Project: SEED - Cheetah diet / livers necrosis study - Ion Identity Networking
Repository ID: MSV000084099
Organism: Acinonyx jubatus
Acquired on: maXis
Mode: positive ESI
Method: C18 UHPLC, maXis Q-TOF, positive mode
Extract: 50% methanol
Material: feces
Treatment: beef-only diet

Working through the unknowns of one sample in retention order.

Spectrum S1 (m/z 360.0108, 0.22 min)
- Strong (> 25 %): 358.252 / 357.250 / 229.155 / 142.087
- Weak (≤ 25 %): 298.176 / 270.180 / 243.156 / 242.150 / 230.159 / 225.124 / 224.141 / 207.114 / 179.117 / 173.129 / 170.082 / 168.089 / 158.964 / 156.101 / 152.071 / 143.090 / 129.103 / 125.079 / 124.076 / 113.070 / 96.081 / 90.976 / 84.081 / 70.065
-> Likely inorganic or metal-containing ion. This scan alone may not settle the call. (p = 0.78)

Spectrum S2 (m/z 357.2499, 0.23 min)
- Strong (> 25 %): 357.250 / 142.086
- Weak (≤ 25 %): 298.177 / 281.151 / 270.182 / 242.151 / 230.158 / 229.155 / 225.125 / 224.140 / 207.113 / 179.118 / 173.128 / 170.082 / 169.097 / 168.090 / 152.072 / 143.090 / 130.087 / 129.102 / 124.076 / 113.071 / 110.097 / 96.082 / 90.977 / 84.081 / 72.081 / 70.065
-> Best ion formula, uncertain: C17H33N4O4+. The call may need more than this one scan. (p = 0.62).
Annotated peaks: m/z 70.065 C4H8N+; m/z 72.081 C4H10N+; m/z 84.081 C5H10N+; m/z 96.082 C6H10N+; m/z 110.097 C7H12N+; m/z 113.071 C5H9N2O+; m/z 124.076 C7H10NO+; m/z 129.102 C6H13N2O+; m/z 130.087 C6H12NO2+; m/z 142.086 C7H12NO2+; m/z 168.090 C8H12N2O2+•; m/z 169.097 C8H13N2O2+ (loss of C9H20N2O2); m/z 170.082 C8H12NO3+ (loss of C9H21N3O); m/z 173.128 C8H17N2O2+ (loss of C9H16N2O2); m/z 179.118 C10H15N2O+ (loss of C7H18N2O3); m/z 224.140 C11H18N3O2+ (loss of C6H15NO2); m/z 229.155 C11H21N2O3+ (loss of C6H12N2O); m/z 270.182 C13H24N3O3+ (loss of C4H9NO); m/z 298.177 C14H24N3O4+ (loss of C3H9N); m/z 357.250 C17H33N4O4+ (precursor)

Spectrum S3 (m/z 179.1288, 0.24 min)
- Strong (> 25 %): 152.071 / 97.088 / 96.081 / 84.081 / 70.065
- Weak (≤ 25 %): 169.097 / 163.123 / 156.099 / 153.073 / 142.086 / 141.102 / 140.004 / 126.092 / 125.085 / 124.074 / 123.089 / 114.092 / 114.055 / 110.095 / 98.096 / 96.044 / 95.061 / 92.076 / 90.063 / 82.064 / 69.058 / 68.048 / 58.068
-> Best ion formula, uncertain: C9H15N4+. The call may need more than this one scan. (p = 0.76).
Annotated peaks: m/z 70.065 C4H8N+ (loss of C5H7N3); m/z 82.064 C5H8N+ (loss of C4H7N3); m/z 84.081 C5H10N+ (loss of C4H5N3); m/z 96.081 C6H10N+ (loss of C3H5N3); m/z 98.096 C6H12N+ (loss of C3H3N3); m/z 124.074 C5H8N4+•

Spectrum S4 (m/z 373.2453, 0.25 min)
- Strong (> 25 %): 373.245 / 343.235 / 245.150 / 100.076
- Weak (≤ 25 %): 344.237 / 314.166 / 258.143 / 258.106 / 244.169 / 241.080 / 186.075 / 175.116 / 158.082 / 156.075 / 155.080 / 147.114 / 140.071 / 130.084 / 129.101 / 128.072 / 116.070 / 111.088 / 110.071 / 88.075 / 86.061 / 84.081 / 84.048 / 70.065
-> Ion formula C17H33N4O5+; adduct and structure open. This scan alone may not settle the call. (p = 0.90).
Annotated peaks: m/z 70.065 C4H8N+; m/z 84.081 C5H10N+; m/z 88.075 C4H10NO+; m/z 100.076 C5H10NO+; m/z 110.071 C5H8N3+; m/z 116.070 C5H10NO2+; m/z 129.101 C6H13N2O+; m/z 140.071 C7H10NO2+; m/z 158.082 C7H12NO3+; m/z 186.075 C6H10N4O3+•; m/z 244.169 C16H22NO+ (loss of CH11N3O4); m/z 245.150 C11H21N2O4+ (loss of C6H12N2O); m/z 343.235 C16H31N4O4+ (loss of CH2O); m/z 373.245 C17H33N4O5+ (precursor)

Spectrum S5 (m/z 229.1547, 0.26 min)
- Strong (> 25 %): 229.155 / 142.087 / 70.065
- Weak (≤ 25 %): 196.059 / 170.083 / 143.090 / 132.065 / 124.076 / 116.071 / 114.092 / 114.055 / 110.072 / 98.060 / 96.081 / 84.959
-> Tentatively Tmap, CC(C(=O)N1CCCC1C(=O)[O-])[N+](C)(C)C (C11H21N2O3, [M]+). (p = 0.66).
Ranked candidates: Tmap, CC(C(=O)N1CCCC1C(=O)[O-])[N+](C)(C)C as [M]+, p=0.66; C[N+](C)(C)CCC(=O)N1CCCC1C(=O)O as [M]+ (in silico), p=0.03; something else, p=0.31
Annotated peaks: m/z 70.065 C4H8N+ (loss of C7H13NO3); m/z 96.081 C6H10N+ (loss of C5H11NO3); m/z 114.055 C5H8NO2+ (loss of C6H13NO); m/z 116.071 C5H10NO2+ (loss of C6H11NO); m/z 124.076 C7H10NO+ (loss of C4H11NO2); m/z 142.087 C7H12NO2+ (loss of C4H9NO); m/z 229.155 C11H21N2O3+ (precursor)

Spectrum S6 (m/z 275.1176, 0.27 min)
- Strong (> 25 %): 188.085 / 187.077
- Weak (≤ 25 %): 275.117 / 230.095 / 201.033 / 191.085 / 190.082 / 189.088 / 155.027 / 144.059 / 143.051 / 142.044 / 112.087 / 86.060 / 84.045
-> Tentative formulas, best first: C10H19N4O3S+ 0.36.

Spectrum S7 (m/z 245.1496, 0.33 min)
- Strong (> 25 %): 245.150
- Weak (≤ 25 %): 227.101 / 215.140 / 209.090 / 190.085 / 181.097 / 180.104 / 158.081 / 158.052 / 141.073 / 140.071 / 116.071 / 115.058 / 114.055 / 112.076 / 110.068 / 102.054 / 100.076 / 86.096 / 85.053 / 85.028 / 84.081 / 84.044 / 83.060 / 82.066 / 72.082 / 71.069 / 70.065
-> Ion C11H21N2O4+, likely [M]+ of C11H21N2O4; structure open. Likely class: Carboxylic acids and derivatives. (p = 0.90).
Ranked candidates for C11H21N2O4 [M]+: C[N+](C)(C)C(CO)C(=O)N1CCCC1C(=O)O (in silico), p=0.18; something else, p=0.82
Annotated peaks: m/z 70.065 C4H8N+ (loss of C7H13NO4); m/z 82.066 C5H8N+ (loss of C6H13NO4); m/z 83.060 C4H7N2+ (loss of C7H14O4); m/z 84.044 C4H6NO+ (loss of C7H15NO3); m/z 84.081 C5H10N+ (loss of C6H11NO4); m/z 85.028 C4H5O2+ (loss of C7H16N2O2); m/z 86.096 C5H12N+ (loss of C6H9NO4); m/z 100.076 C5H10NO+ (loss of C6H11NO3); m/z 112.076 C6H10NO+ (loss of C5H11NO3); m/z 114.055 C5H8NO2+ (loss of C6H13NO2); m/z 116.071 C5H10NO2+ (loss of C6H11NO2); m/z 140.071 C7H10NO2+ (loss of C4H11NO2); m/z 158.081 C7H12NO3+ (loss of C4H9NO); m/z 181.097 C9H13N2O2+ (loss of C2H8O2); m/z 215.140 C10H19N2O3+ (loss of CH2O); m/z 245.150 C11H21N2O4+ (precursor)

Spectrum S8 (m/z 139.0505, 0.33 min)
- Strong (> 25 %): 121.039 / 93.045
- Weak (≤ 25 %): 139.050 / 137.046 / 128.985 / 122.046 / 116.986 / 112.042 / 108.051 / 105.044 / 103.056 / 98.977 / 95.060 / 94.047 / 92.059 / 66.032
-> Likely Urocanic acid, O=C(O)C=Cc1cnc[nH]1 (C6H6N2O2, [M+H]+). Likely class: Azoles. This scan alone may not settle the call. (p = 0.78).
Ranked candidates for C6H6N2O2 [M+H]+: Urocanic acid, O=C(O)C=Cc1cnc[nH]1, p=0.78; 2-(1H-pyrimidin-6-ylidene)acetic acid, O=C(O)C=C1C=CN=CN1, p=0.06; something else, p=0.16
Annotated peaks: m/z 93.045 C5H5N2+ (loss of CH2O2); m/z 95.060 C5H7N2+ (loss of CO2); m/z 121.039 C6H5N2O+ (loss of H2O)
